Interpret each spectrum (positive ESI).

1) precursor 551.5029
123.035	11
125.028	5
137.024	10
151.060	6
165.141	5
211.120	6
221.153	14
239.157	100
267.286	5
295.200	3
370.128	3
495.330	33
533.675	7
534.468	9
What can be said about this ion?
The ion is C35H67O4+. A better scan would help confirm this. Some main peaks are unassigned, so the spectrum may be mixed. It comes off at 60.7 min.

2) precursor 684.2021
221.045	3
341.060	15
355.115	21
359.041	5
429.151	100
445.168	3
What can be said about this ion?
Likely siloxane background ion. A better scan would help confirm this. (p = 0.93). It comes off at 60.9 min.

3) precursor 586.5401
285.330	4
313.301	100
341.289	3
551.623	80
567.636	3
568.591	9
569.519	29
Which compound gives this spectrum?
Ion formula probably C35H72NO5+. Some main peaks are unassigned, so the spectrum may be mixed. It comes off at 60.6 min.

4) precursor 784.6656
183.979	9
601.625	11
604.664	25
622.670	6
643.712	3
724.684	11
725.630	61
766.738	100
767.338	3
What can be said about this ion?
The ion is C46H90NO8+. A better scan would help confirm this. It comes off at 60.9 min.

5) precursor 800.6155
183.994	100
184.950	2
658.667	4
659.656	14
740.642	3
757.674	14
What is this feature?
Ion formula probably C45H87NO8P+. A better scan would help confirm this. It comes off at 60.4 min.

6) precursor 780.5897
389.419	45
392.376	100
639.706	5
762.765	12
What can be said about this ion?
The ion is C45H83NO7P+. A better scan would help confirm this. Some main peaks are unassigned, so the spectrum may be mixed. It comes off at 60.8 min.

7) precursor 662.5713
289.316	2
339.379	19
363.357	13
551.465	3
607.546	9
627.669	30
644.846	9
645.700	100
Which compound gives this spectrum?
The ion is C41H76NO5+. A better scan would help confirm this. Some main peaks are unassigned, so the spectrum may be mixed. It comes off at 60.2 min.

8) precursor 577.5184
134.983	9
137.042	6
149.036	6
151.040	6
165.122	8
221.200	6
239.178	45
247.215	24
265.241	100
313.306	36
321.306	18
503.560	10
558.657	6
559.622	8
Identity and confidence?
The ion is C37H69O4+. A better scan would help confirm this. Some main peaks are unassigned, so the spectrum may be mixed. It comes off at 61.0 min.

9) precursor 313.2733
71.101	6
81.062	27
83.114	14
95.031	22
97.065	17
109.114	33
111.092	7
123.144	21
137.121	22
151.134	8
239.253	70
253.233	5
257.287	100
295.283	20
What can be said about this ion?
The ion is C19H37O3+. A better scan would help confirm this. Some main peaks are unassigned, so the spectrum may be mixed. It comes off at 60.7 min.

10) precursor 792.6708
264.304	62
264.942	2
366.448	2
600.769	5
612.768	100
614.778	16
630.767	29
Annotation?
The ion is C48H90NO7+. A better scan would help confirm this. Some main peaks are unassigned, so the spectrum may be mixed. It comes off at 60.9 min.

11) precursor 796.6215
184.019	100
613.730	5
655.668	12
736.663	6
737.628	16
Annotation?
Ion formula probably C46H87NO7P+. Some main peaks are unassigned, so the spectrum may be mixed. It comes off at 60.8 min.

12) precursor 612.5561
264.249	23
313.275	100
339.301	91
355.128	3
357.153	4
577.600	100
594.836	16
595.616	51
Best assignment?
The ion is C37H74NO5+. A better scan would help confirm this. It comes off at 60.8 min.

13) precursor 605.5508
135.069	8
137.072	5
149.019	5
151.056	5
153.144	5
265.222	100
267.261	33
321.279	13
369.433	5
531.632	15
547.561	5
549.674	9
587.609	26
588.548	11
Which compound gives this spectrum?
The ion is C39H73O4+. A better scan would help confirm this. Some main peaks are unassigned, so the spectrum may be mixed. It comes off at 60.0 min.

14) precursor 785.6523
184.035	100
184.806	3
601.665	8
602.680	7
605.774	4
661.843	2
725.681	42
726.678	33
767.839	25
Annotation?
The ion is C45H90N2O6P+. A better scan would help confirm this. Some main peaks are unassigned, so the spectrum may be mixed. It comes off at 60.8 min.

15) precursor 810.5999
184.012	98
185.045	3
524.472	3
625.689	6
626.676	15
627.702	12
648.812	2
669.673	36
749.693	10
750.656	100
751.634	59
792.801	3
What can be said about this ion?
Ion formula probably C46H85NO8P+. A better scan would help confirm this. Some main peaks are unassigned, so the spectrum may be mixed. It comes off at 60.4 min.

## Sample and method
Organism: Homo sapiens
Acquired on: LTQ Orbitrap Velos
Sample: method: lipidomics LC-MS/MS, positive mode, HSS T3, LTQ Orbitrap Velos; treatment: icMERS-CoV infection; time: 12 h; material: primary lung fibroblasts
Title: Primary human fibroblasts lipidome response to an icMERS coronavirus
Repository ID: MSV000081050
